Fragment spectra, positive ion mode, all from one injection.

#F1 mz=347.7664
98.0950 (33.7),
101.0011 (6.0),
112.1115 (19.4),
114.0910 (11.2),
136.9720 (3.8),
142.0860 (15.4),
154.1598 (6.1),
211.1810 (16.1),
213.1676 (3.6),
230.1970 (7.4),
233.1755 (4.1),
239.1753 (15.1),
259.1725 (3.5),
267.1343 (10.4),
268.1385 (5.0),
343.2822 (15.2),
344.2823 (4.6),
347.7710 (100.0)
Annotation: By mass alone: 112.1115 C7H14N+, 98.0950 C6H12N+. RT 7.8 min.

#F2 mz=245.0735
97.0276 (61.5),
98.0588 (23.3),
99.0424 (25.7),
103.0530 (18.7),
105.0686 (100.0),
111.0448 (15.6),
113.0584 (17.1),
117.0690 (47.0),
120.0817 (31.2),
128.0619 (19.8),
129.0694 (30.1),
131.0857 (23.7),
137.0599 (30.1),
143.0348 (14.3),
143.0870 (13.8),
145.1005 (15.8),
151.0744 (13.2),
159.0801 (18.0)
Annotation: Formula candidates: C10H11F2N2O3+ (score 0.14, explains 84%). RT 8.1 min.

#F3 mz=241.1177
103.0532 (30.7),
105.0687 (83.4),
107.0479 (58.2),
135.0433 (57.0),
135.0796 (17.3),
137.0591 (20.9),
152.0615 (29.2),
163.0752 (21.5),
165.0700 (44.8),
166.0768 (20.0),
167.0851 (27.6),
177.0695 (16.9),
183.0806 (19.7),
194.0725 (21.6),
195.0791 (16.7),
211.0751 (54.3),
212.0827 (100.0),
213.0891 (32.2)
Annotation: Tentative composition C16H17O2+. Possibly formed in the source. RT 8.2 min.
Annotated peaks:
- 213.0891 C14H13O2+ (C2H4 lost)
- 211.0751 C14H11O2+ (C2H6 lost)
- 195.0791 C14H11O+ (C2H6O lost)
- 183.0806 C13H11O+ (C3H6O lost)
- 177.0695 C14H9+ (C2H8O2 lost)
- 167.0851 C13H11+ (C3H6O2 lost)
- 165.0700 C13H9+ (C3H8O2 lost)
- 163.0752 C10H11O2+ (C6H6 lost)
- 137.0591 C8H9O2+
- 135.0796 C9H11O+
- 135.0433 C8H7O2+
- 107.0479 C7H7O+
- 105.0687 C8H9+
- 103.0532 C8H7+

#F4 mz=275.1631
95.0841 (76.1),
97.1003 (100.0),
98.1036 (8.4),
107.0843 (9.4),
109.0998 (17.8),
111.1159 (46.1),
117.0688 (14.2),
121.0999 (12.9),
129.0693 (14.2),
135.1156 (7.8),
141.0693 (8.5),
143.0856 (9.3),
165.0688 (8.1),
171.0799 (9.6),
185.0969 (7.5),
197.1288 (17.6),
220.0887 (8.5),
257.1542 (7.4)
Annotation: Tentative composition C17H23O3+. RT 8.2 min.
Annotated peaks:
- 257.1542 C17H21O2+ (H2O lost)
- 185.0969 C13H13O+ (C4H10O2 lost)
- 171.0799 C12H11O+
- 143.0856 C11H11+
- 141.0693 C11H9+
- 135.1156 C10H15+
- 129.0693 C10H9+
- 121.0999 C9H13+
- 117.0688 C9H9+
- 111.1159 C8H15+
- 109.0998 C8H13+
- 107.0843 C8H11+
- 97.1003 C7H13+
- 95.0841 C7H11+

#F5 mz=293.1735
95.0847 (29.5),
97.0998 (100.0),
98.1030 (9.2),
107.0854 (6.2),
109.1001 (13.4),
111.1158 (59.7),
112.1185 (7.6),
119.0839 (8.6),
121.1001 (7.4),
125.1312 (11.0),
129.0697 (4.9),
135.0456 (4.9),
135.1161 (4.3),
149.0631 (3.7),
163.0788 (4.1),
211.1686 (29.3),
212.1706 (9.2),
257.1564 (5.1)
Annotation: Formula candidates: C17H25O4+ (score 0.90, explains 75%); C14H29O4S+ (score 0.10, explains 87%). Top candidate: [M+H]+ of C17H24O4. If C17H25O4+: fragments: 211.1686 C13H23O2+, 135.1161 C10H15+, 129.0697 C10H9+, 125.1312 C9H17+, 121.1001 C9H13+, 119.0839 C9H11+, 111.1158 C8H15+, 109.1001 C8H13+, 107.0854 C8H11+, 97.0998 C7H13+, 95.0847 C7H11+. RT 8.2 min.

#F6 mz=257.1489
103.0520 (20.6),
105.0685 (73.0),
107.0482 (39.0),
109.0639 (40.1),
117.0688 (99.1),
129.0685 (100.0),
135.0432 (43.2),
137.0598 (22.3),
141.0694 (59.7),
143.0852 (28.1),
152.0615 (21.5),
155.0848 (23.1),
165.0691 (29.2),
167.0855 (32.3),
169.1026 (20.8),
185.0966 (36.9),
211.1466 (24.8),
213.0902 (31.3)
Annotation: Formula candidates: C17H21O2+ (score 0.54, explains 92%); C12H21N2O4+ (score 0.41, explains 65%). If C17H21O2+: peaks explained: 213.0902 C14H13O2+, 211.1466 C16H19+, 185.0966 C13H13O+, 167.0855 C13H11+, 155.0848 C12H11+, 143.0852 C11H11+, 141.0694 C11H9+, 137.0598 C8H9O2+, 135.0432 C8H7O2+, 129.0685 C10H9+, 117.0688 C9H9+, 109.0639 C7H9O+, 107.0482 C7H7O+, 105.0685 C8H9+, 103.0520 C8H7+. RT 8.3 min.

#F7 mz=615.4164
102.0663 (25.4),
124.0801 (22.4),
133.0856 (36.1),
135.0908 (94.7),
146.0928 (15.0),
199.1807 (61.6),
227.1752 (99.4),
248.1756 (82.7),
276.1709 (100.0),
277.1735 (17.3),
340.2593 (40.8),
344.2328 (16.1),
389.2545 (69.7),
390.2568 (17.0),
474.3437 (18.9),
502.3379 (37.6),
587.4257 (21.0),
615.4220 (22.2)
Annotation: [M+H]+ of C33H54N6O5; probably GameXPeptide F, CC(C)CC1NC(=O)C(Cc2ccc(N)cc2)NC(=O)C(CC(C)C)NC(=O)C(CC(C)C)NC(=O)C(CC(C)C)NC1=O or a near isomer. Class: Carboxylic acids and derivatives. RT 8.5 min.
Ranked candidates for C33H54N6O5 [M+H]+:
- GameXPeptide F, CC(C)CC1NC(=O)C(Cc2ccc(N)cc2)NC(=O)C(CC(C)C)NC(=O)C(CC(C)C)NC(=O)C(CC(C)C)NC1=O: 0.72
- something else: 0.28
Annotated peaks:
- 615.4220 precursor
- 587.4257 C32H55N6O4+ (CO lost)
- 389.2545 C21H33N4O3+
- 344.2328 C20H30N3O2+
- 248.1756 C14H22N3O+
- 227.1752 C12H23N2O2+
- 199.1807 C11H23N2O+
- 135.0908 C8H11N2+
- 102.0663 C3H8N3O+

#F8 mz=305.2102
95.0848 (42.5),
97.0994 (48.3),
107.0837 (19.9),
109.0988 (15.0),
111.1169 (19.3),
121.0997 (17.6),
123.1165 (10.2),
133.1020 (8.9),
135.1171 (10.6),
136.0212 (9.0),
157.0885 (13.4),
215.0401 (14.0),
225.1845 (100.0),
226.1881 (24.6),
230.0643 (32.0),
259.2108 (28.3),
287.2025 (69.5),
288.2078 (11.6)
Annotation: Tentative composition C19H29O3+. RT 8.7 min.
Annotated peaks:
- 225.1845 C14H25O2+ (C5H4O lost)
- 135.1171 C10H15+
- 133.1020 C10H13+
- 123.1165 C9H15+
- 121.0997 C9H13+
- 111.1169 C8H15+
- 109.0988 C8H13+
- 107.0837 C8H11+
- 97.0994 C7H13+
- 95.0848 C7H11+

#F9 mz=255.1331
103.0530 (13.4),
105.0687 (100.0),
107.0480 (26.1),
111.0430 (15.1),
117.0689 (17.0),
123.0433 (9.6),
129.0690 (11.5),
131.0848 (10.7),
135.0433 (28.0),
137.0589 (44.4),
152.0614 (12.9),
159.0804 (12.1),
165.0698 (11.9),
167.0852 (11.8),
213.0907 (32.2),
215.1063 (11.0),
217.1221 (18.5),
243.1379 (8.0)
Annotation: Tentative composition C17H19O2+. This spectrum alone may not be enough to confirm it. RT 8.8 min.
Annotated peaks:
- 217.1221 C14H17O2+ (C3H2 lost)
- 215.1063 C14H15O2+ (C3H4 lost)
- 213.0907 C14H13O2+ (C3H6 lost)
- 167.0852 C13H11+ (C4H8O2 lost)
- 165.0698 C13H9+ (C4H10O2 lost)
- 159.0804 C11H11O+ (C6H8O lost)
- 137.0589 C8H9O2+
- 135.0433 C8H7O2+
- 131.0848 C10H11+
- 129.0690 C10H9+
- 123.0433 C7H7O2+
- 117.0689 C9H9+
- 111.0430 C6H7O2+
- 107.0480 C7H7O+
- 105.0687 C8H9+
- 103.0530 C8H7+

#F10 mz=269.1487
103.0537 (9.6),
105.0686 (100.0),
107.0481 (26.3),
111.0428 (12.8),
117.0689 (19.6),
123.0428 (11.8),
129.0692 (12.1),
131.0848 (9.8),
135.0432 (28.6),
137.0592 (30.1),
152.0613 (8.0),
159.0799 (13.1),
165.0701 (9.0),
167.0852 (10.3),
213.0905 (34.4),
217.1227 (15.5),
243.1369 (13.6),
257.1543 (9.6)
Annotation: Tentative composition C18H21O2+. RT 9.2 min.
Annotated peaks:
- 243.1369 C16H19O2+ (C2H2 lost)
- 217.1227 C14H17O2+ (C4H4 lost)
- 213.0905 C14H13O2+ (C4H8 lost)
- 167.0852 C13H11+
- 165.0701 C13H9+
- 159.0799 C11H11O+
- 137.0592 C8H9O2+
- 135.0432 C8H7O2+
- 131.0848 C10H11+
- 129.0692 C10H9+
- 123.0428 C7H7O2+
- 117.0689 C9H9+
- 111.0428 C6H7O2+
- 107.0481 C7H7O+
- 105.0686 C8H9+
- 103.0537 C8H7+

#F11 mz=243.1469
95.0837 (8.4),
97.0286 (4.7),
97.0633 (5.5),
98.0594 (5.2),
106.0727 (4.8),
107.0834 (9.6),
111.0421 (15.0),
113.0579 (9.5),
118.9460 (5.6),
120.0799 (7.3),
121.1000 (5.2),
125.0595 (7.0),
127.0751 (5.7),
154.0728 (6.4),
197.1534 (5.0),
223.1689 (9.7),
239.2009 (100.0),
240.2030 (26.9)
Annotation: The ion is C15H19N2O+. This scan alone may not settle the call. Some main peaks are unassigned, so the spectrum may be mixed. RT 9.3 min.

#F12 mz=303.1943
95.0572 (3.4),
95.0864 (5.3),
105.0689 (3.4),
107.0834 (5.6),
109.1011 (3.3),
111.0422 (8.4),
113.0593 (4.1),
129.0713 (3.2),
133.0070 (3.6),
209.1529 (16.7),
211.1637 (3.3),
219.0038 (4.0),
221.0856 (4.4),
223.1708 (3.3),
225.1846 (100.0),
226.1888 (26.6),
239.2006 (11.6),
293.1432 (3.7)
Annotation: Tentative composition C19H27O3+. RT 9.4 min.

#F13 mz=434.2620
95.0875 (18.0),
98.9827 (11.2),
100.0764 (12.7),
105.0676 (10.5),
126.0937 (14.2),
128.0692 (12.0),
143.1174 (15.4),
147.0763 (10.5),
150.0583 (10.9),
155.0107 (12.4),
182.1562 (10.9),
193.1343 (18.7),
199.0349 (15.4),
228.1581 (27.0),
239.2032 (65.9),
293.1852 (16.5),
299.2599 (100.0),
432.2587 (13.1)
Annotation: Tentatively the lipid LPE 16:1 (C21H42NO7P, [M+H-H2O]+). Another ion of the same compound would help confirm this. RT 9.9 min.
Annotated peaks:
- 299.2599 C18H35O3+
- 293.1852 C14H30O4P+
- 228.1581 C12H22NO3+
- 199.0349 C5H12O6P+
- 128.0692 C6H10NO2+
- 105.0676 C8H9+
- 100.0764 C5H10NO+
- 98.9827 H4O4P+

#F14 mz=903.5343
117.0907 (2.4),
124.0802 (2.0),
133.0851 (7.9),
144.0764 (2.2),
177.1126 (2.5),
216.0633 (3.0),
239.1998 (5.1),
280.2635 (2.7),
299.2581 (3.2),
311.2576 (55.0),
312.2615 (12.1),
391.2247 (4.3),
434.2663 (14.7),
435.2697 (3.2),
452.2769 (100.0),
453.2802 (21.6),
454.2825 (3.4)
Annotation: Tentative composition C42H85N2O14P2+. Class: Glycerophospholipids. RT 9.9 min.
Annotated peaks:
- 239.1998 C15H27O2+
- 133.0851 C6H13O3+

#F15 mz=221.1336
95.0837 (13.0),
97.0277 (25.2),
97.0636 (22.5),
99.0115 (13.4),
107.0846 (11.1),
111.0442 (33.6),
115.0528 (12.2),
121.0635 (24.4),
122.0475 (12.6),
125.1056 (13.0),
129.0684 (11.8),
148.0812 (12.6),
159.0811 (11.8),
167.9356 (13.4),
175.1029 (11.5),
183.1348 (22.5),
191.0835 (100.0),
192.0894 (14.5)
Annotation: Unassigned. RT 10.1 min.

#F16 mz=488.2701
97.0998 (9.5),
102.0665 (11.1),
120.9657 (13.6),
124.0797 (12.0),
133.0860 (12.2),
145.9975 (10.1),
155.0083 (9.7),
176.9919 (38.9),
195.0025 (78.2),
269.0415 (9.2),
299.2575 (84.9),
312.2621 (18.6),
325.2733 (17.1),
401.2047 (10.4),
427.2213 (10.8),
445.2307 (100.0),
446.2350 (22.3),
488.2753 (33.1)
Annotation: C22H44NNaO7P+; most likely C22H44NO7P as [M+Na]+. No structure assigned. Class: Glycerophospholipids. RT 10.5 min.
Annotated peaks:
- 488.2753 precursor
- 445.2307 C20H39NaO7P+ (C2H5N lost)
- 427.2213 C20H37NaO6P+ (C2H7NO lost)
- 299.2575 C18H35O3+
- 133.0860 C6H13O3+
- 97.0998 C7H13+

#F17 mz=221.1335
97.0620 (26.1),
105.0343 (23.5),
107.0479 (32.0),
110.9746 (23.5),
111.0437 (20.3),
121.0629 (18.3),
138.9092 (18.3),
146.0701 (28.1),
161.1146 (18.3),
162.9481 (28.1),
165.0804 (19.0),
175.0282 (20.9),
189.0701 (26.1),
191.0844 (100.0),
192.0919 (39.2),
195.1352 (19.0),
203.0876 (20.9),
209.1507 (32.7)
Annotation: Precursor loses C2H4O2 to 161.1146. RT 10.5 min.

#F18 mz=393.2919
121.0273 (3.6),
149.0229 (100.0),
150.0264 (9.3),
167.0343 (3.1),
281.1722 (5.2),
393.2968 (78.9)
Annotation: C22H42NaO4+; most likely C22H42O4 as [M+Na]+. No structure assigned. RT 14.5 min.

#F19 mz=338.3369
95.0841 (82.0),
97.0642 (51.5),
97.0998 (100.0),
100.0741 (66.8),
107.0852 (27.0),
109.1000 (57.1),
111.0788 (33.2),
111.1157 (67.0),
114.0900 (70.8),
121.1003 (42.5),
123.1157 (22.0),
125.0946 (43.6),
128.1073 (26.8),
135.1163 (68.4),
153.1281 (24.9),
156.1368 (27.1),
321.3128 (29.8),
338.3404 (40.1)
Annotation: Tentatively the lipid FA 22:1 amide (C22H43NO, [M+H]+). RT 14.5 min.
Annotated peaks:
- 338.3404 precursor
- 321.3128 C22H41O+ (NH3 lost)
- 156.1368 C9H18NO+
- 153.1281 C10H17O+
- 135.1163 C10H15+
- 128.1073 C7H14NO+
- 125.0946 C8H13O+
- 123.1157 C9H15+
- 121.1003 C9H13+
- 114.0900 C6H12NO+
- 111.1157 C8H15+
- 111.0788 C7H11O+
- 109.1000 C8H13+
- 107.0852 C8H11+
- 100.0741 C5H10NO+
- 97.0998 C7H13+
- 97.0642 C6H9O+
- 95.0841 C7H11+

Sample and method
Species: Photorhabdus or Xenorhabdus
Acquired on: impact
Preparation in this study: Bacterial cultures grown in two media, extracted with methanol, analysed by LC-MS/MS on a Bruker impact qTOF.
Material: bacterial culture extract
Method: Bruker impact qTOF LC-MS/MS
Extract: methanol
Data set: PhotoXeno Thai screen
Accession: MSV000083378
